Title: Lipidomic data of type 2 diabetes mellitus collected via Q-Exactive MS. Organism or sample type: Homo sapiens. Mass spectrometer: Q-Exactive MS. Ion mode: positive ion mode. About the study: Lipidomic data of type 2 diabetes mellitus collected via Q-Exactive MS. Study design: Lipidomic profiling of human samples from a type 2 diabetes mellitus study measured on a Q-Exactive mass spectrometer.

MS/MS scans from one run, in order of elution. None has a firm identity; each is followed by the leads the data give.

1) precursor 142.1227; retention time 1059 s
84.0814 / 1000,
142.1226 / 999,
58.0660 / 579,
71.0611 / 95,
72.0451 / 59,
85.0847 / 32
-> Likely formula C8H15NO ([M+H]+, ion C8H16NO+). Estimated probability 0.72.
Assigned peaks: 58.0660: C3H8N+ loss of C5H8O; 72.0451: C3H6NO+ loss of C5H10; 84.0814: C5H10N+ loss of C3H6O; 142.1226: C8H16NO+ precursor

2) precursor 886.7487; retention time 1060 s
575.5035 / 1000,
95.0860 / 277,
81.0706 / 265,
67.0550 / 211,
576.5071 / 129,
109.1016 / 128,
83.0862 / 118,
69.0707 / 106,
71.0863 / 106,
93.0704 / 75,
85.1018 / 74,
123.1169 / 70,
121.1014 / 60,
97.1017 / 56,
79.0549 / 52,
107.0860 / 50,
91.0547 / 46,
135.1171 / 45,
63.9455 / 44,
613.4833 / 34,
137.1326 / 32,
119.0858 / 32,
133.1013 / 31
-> The ion is C55H100NO7+. Class: Glycerolipids. Estimated probability 0.97.
Assigned peaks: 67.0550: C5H7+; 69.0707: C5H9+; 71.0863: C5H11+; 79.0549: C6H7+; 81.0706: C6H9+; 83.0862: C6H11+; 85.1018: C6H13+; 91.0547: C7H7+; 93.0704: C7H9+; 95.0860: C7H11+; 97.1017: C7H13+; 107.0860: C8H11+; 109.1016: C8H13+; 121.1014: C9H13+; 123.1169: C9H15+; 135.1171: C10H15+

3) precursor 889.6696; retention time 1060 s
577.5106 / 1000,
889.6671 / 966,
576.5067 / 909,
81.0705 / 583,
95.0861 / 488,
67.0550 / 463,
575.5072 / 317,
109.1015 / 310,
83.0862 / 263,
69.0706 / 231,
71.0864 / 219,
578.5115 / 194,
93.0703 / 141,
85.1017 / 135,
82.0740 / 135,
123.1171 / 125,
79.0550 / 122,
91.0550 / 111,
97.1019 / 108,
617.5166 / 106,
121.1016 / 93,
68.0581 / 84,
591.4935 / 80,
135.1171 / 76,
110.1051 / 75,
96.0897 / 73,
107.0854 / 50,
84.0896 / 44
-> The ion is C55H94KO6+. Class: Glycerolipids. This ion alone may not settle the call. Estimated probability 0.96.
Assigned peaks: 67.0550: C5H7+; 69.0706: C5H9+; 71.0864: C5H11+; 79.0550: C6H7+; 81.0705: C6H9+; 83.0862: C6H11+; 85.1017: C6H13+; 91.0550: C7H7+; 93.0703: C7H9+; 95.0861: C7H11+; 97.1019: C7H13+; 107.0854: C8H11+; 109.1015: C8H13+; 121.1016: C9H13+; 123.1171: C9H15+; 135.1171: C10H15+; 575.5072: C37H67O4+; 576.5067: C39H69K+•; 591.4935: C39H68KO+; 617.5166: C39H69O5+; 889.6671: C55H94KO6+ precursor

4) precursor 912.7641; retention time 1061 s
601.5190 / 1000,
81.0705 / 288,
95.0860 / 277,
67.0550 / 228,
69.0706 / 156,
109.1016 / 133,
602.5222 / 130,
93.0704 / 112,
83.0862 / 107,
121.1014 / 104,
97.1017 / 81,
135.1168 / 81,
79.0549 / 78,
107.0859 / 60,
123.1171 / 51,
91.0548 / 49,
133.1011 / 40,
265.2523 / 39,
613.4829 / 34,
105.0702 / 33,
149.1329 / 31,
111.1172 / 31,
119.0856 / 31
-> Best ion formula, uncertain: C57H102NO7+. Estimated probability 0.80.
Assigned peaks: 67.0550: C5H7+; 69.0706: C5H9+; 79.0549: C6H7+; 81.0705: C6H9+; 83.0862: C6H11+; 91.0548: C7H7+; 93.0704: C7H9+; 95.0860: C7H11+; 97.1017: C7H13+; 107.0859: C8H11+; 109.1016: C8H13+; 121.1014: C9H13+; 123.1171: C9H15+; 135.1168: C10H15+

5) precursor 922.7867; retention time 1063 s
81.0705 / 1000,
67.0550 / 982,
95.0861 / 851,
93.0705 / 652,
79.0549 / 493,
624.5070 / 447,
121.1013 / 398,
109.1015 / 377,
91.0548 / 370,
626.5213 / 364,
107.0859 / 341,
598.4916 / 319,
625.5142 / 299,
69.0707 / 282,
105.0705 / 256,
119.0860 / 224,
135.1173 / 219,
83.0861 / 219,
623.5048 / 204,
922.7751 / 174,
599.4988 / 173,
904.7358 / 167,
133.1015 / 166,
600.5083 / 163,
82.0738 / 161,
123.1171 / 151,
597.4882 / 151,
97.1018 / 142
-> Likely formula C59H100O6 ([M+NH4]+, ion C59H104NO6+). Estimated probability 0.73.
Assigned peaks: 67.0550: C5H7+; 69.0707: C5H9+; 79.0549: C6H7+; 81.0705: C6H9+; 83.0861: C6H11+; 91.0548: C7H7+; 93.0705: C7H9+; 95.0861: C7H11+; 97.1018: C7H13+; 105.0705: C8H9+; 107.0859: C8H11+; 109.1015: C8H13+; 119.0860: C9H11+; 121.1013: C9H13+; 123.1171: C9H15+; 133.1015: C10H13+; 135.1173: C10H15+; 597.4882: C39H65O4+; 623.5048: C41H67O4+

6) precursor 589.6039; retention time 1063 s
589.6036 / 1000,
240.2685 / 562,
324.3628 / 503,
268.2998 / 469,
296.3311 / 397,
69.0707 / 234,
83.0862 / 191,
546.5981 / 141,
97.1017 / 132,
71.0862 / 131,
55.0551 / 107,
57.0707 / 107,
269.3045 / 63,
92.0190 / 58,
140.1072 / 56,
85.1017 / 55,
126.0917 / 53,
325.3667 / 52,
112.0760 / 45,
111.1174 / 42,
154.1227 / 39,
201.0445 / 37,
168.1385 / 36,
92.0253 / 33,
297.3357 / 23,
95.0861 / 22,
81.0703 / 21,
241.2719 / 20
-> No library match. No confident formula. Low-mass fragments fit 140.1072 C8H14NO+, 126.0917 C7H12NO+, 112.0760 C6H10NO+, 111.1174 C8H15+, 97.1017 C7H13+, 85.1017 C6H13+, 83.0862 C6H11+, 71.0862 C5H11+, 69.0707 C5H9+.

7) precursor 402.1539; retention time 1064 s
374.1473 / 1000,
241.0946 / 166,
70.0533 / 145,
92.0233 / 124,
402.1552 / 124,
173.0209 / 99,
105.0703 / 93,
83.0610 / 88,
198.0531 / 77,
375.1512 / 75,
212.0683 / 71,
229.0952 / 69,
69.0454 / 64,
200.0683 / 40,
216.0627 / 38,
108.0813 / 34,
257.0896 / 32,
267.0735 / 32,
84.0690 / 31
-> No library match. No confident formula. Low-mass fragments fit 105.0703 C8H9+, 83.0610 C4H7N2+, 69.0454 C3H5N2+.

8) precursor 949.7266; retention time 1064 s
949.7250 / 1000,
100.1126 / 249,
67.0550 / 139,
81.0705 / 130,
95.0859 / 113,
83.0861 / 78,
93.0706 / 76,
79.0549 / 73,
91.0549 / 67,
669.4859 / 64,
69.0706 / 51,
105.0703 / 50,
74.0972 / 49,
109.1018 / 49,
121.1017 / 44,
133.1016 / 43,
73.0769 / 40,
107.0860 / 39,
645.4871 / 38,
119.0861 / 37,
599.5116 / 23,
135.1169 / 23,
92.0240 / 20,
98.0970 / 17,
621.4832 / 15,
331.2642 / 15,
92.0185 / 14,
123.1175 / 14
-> Best ion formula, uncertain: C61H98NaO6+. Class: Glycerolipids. Estimated probability 0.90.
Assigned peaks: 67.0550: C5H7+; 69.0706: C5H9+; 79.0549: C6H7+; 81.0705: C6H9+; 83.0861: C6H11+; 91.0549: C7H7+; 93.0706: C7H9+; 95.0859: C7H11+; 105.0703: C8H9+; 107.0860: C8H11+; 109.1018: C8H13+; 119.0861: C9H11+; 121.1017: C9H13+; 123.1175: C9H15+; 133.1016: C10H13+; 135.1169: C10H15+; 331.2642: C22H35O2+; 645.4871: C41H66NaO4+; 669.4859: C43H66NaO4+; 949.7250: C61H98NaO6+ precursor

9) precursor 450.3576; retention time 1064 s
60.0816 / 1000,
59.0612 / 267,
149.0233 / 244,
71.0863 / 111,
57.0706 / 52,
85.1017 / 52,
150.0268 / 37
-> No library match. No confident formula. Low-mass fragments fit 85.1017 C6H13+, 71.0863 C5H11+, 57.0706 C4H9+.

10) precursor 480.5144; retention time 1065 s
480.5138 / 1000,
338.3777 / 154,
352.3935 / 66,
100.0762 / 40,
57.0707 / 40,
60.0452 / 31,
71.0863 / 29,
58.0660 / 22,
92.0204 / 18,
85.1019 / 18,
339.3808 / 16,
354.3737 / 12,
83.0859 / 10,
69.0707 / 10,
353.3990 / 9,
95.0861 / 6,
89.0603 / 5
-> The ion is C32H66NO+.

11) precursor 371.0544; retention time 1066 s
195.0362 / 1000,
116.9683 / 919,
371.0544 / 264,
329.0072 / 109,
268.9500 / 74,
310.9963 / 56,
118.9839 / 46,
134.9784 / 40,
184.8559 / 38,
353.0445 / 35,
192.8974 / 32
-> Likely metal adduct ion. Estimated probability 0.78.

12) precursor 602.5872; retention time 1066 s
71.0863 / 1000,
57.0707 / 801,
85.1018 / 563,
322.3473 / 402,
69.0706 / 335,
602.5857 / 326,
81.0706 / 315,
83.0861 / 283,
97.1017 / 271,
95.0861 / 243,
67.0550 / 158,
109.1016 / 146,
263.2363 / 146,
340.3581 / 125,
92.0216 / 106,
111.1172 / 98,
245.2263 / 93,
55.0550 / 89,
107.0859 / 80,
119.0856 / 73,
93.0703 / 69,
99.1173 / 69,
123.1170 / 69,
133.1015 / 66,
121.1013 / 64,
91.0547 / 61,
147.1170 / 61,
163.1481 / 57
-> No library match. No confident formula. Low-mass fragments fit 147.1170 C11H15+, 133.1015 C10H13+, 123.1170 C9H15+, 121.1013 C9H13+, 119.0856 C9H11+, 111.1172 C8H15+, 109.1016 C8H13+, 107.0859 C8H11+, 99.1173 C7H15+, 97.1017 C7H13+, 95.0861 C7H11+, 93.0703 C7H9+, 91.0547 C7H7+, 85.1018 C6H13+, 83.0861 C6H11+, 81.0706 C6H9+, 71.0863 C5H11+, 69.0706 C5H9+, 67.0550 C5H7+, 55.0550 C4H7+.

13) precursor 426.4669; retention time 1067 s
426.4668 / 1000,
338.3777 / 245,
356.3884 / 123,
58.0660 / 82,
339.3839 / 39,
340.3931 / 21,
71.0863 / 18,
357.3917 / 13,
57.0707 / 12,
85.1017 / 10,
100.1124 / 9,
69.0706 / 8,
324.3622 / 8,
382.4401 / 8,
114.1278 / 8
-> The ion is C28H60NO+.

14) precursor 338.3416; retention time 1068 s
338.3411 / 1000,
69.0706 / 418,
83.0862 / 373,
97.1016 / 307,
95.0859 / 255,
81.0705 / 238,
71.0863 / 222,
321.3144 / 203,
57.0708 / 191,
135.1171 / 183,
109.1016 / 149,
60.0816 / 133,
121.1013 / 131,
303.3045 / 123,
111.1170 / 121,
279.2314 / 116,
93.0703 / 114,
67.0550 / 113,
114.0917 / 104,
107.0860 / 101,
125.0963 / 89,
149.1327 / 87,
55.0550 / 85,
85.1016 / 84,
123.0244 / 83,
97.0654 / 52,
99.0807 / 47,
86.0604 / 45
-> Likely formula C22H43NO ([M+H]+, ion C22H44NO+). Class: Fatty Acyls. Estimated probability 0.91.
Assigned peaks: 55.0550: C4H7+; 57.0708: C4H9+; 60.0816: C3H10N+; 67.0550: C5H7+; 69.0706: C5H9+; 71.0863: C5H11+; 81.0705: C6H9+; 83.0862: C6H11+; 85.1016: C6H13+; 86.0604: C4H8NO+; 93.0703: C7H9+; 95.0859: C7H11+; 97.0654: C6H9O+; 97.1016: C7H13+; 99.0807: C6H11O+; 107.0860: C8H11+; 109.1016: C8H13+; 111.1170: C8H15+; 114.0917: C6H12NO+; 121.1013: C9H13+; 125.0963: C8H13O+; 135.1171: C10H15+; 149.1327: C11H17+; 338.3411: C22H44NO+ precursor

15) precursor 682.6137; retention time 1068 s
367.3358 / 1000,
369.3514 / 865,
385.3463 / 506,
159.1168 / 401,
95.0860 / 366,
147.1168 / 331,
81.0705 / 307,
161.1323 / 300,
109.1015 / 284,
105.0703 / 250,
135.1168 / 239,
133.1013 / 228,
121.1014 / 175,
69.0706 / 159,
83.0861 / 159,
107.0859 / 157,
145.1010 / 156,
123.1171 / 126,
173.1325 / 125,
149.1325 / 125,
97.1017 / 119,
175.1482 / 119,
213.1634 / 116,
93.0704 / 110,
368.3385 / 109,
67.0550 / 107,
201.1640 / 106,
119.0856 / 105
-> The ion is C45H80NO3+. Class: Steroids and steroid derivatives. Estimated probability 0.96.
Assigned peaks: 67.0550: C5H7+; 69.0706: C5H9+; 81.0705: C6H9+; 83.0861: C6H11+; 93.0704: C7H9+; 95.0860: C7H11+; 97.1017: C7H13+; 105.0703: C8H9+; 107.0859: C8H11+; 109.1015: C8H13+; 119.0856: C9H11+; 121.1014: C9H13+; 123.1171: C9H15+; 133.1013: C10H13+; 135.1168: C10H15+; 145.1010: C11H13+; 147.1168: C11H15+; 149.1325: C11H17+; 159.1168: C12H15+; 161.1323: C12H17+; 173.1325: C13H17+; 175.1482: C13H19+; 201.1640: C15H21+
